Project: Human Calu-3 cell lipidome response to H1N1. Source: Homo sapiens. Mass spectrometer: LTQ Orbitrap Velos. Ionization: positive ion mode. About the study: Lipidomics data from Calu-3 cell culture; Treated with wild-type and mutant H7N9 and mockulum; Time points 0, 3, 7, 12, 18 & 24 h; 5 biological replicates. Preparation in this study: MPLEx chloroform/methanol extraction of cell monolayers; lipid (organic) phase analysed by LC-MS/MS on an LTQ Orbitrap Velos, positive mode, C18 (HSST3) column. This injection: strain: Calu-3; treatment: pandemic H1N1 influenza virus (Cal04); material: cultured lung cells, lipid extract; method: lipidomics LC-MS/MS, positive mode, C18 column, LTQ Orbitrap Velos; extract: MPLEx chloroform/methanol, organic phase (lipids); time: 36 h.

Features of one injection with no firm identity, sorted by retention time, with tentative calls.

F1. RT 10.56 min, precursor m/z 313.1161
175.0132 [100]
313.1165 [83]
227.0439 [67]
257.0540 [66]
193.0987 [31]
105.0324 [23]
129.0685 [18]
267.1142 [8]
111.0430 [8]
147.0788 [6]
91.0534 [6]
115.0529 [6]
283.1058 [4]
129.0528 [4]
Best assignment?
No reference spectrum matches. No confident formula. Mass differences fit C4H8 to 257.0540. By mass alone: 91.0534 C7H7+.

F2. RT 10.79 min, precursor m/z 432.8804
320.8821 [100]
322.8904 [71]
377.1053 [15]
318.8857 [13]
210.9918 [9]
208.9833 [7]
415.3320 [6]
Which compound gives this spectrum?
Likely inorganic or metal-containing ion. (p = 0.80)

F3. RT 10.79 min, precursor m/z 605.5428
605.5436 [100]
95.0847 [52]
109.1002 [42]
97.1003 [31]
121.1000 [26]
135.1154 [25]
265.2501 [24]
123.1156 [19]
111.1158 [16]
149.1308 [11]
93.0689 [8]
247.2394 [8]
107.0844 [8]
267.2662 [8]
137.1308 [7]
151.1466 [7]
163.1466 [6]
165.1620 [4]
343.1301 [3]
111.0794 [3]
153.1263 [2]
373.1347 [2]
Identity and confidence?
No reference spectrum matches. No confident formula. By mass alone: 97.1003 C7H13+, 95.0847 C7H11+.

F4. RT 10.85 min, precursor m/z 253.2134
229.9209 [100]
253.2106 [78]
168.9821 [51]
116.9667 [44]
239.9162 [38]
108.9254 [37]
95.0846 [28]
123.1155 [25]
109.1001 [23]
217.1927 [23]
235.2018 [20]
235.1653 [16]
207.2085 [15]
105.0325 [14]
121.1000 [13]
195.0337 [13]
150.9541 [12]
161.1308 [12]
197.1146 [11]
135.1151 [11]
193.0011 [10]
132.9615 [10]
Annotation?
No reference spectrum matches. No confident formula. Mass differences fit H2O to 235.2018, 2 H2O to 217.1927, CH2O2 to 207.2085.

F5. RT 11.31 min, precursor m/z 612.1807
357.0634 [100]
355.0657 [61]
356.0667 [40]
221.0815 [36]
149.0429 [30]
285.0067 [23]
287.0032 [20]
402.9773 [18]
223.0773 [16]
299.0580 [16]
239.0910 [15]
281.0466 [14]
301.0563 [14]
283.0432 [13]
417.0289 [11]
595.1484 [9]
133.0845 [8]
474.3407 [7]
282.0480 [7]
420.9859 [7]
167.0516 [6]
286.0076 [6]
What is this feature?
Likely siloxane background ion. A better scan would help confirm this. (p = 0.93)

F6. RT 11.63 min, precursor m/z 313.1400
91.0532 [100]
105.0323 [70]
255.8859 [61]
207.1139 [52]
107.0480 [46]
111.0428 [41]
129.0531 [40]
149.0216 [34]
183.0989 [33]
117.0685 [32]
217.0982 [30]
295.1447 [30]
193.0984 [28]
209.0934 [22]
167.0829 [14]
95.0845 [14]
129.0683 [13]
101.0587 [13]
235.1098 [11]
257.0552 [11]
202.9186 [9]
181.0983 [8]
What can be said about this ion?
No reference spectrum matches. No confident formula. Mass differences fit C6H10O4 to 167.0829.

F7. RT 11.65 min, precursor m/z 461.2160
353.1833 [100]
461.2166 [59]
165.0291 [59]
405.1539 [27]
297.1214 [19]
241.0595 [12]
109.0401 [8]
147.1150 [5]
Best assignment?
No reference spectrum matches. Tentative formulas, best first: C19H34N4O7P+ (91% of fragment height); C24H30N4NaO4+ (96% of fragment height). Mass differences fit C4H8 to 405.1539.

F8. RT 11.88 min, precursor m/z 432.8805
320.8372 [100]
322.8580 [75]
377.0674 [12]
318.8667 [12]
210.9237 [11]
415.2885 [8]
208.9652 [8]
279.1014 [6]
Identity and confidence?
Likely inorganic or metal-containing ion. A better scan would help confirm this. (p = 0.77)
